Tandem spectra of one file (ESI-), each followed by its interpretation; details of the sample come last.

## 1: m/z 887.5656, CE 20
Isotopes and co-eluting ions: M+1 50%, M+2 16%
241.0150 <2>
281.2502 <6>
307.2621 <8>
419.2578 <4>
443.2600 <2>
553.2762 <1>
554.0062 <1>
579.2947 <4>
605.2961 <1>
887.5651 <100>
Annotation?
The ion is C47H84O13P-. Retention 12.7 min.

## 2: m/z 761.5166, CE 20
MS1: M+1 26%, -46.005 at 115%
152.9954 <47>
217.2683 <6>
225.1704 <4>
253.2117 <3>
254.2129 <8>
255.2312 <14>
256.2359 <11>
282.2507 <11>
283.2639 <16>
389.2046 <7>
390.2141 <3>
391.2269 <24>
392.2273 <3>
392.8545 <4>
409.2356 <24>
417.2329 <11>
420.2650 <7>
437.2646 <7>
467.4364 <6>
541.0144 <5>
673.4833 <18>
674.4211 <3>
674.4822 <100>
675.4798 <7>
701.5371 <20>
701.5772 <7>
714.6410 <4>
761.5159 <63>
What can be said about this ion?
The ion is C40H75NO10P-. The selected precursor is its M+1 isotope peak. Retention 12.7 min.

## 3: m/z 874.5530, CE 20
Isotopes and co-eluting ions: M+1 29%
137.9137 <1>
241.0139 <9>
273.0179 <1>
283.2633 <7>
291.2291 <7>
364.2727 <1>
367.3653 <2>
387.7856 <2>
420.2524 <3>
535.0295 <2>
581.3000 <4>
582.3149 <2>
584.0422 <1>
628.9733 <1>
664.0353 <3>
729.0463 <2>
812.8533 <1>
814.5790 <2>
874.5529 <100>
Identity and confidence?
The ion is C46H82O13P-. The selected precursor is its M+1 isotope peak. Retention 12.7 min.

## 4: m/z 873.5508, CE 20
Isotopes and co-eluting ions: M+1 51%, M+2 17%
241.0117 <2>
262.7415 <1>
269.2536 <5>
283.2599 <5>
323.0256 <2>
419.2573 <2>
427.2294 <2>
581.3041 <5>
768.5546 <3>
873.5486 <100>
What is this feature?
The ion is C46H82O13P-. Retention 12.8 min.

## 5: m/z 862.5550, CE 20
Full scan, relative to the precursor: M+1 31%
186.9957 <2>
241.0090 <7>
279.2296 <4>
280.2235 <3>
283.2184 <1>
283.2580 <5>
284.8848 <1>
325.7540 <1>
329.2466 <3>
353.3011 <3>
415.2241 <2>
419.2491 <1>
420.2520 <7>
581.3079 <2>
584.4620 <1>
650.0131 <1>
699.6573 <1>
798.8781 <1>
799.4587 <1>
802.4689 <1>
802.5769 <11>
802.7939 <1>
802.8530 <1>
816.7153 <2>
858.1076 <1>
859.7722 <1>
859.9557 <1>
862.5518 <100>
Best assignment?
The ion is C45H82O13P-. The selected precursor is its M+1 isotope peak. Retention 12.9 min.

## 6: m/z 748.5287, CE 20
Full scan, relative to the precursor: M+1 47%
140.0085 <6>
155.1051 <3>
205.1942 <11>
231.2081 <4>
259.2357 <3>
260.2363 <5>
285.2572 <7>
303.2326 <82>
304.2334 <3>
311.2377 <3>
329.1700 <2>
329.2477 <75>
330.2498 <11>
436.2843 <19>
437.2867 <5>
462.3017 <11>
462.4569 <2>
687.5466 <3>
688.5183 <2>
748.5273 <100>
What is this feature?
Ion C43H75NO7P-, likely [M-H]- of C43H76NO7P; structure open. This scan alone may not settle the call. Retention 12.9 min.
Annotated peaks: 748.5273: C43H75NO7P- (precursor) | 329.2477: C22H33O2- | 311.2377: C22H31O- | 303.2326: C20H31O2- | 285.2572: C21H33-

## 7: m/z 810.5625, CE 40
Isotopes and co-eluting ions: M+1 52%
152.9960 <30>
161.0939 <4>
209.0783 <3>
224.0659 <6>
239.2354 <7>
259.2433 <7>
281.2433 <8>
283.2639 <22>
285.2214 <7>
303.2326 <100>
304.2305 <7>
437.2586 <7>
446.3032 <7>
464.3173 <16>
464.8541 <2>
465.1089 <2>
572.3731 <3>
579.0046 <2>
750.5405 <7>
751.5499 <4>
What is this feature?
Ion C45H81NO9P-, likely [M+HCOO]- of C44H80NO7P; structure open. This scan alone may not settle the call. Retention 12.8 min.
Annotated peaks: 750.5405: C43H77NO7P- | 446.3032: C23H45NO5P- | 303.2326: C20H31O2- | 285.2214: C20H29O- | 283.2639: C18H35O2- | 259.2433: C19H31- | 152.9960: C3H6O5P-

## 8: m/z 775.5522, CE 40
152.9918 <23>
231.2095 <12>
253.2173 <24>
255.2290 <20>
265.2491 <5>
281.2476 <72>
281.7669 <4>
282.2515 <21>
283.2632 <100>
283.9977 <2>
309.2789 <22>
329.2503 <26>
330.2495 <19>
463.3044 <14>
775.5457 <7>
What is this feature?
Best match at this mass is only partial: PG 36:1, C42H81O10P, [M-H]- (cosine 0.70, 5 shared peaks). Retention 12.9 min.

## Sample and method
Mass spectrometer: Agilent 6560 Ion Mobility
Sample metadata: run type: pooled QC; method: negative mode, DDA, reversed phase lipidomics; material: Kidney; chromatography: Reversed phase; Thermo Hypersil GOLD aQ (100 x 2.1mm,1.9um)
Project: Hypertonic stress promotes intracellular lipid accumulation via glutamine anaplerosis
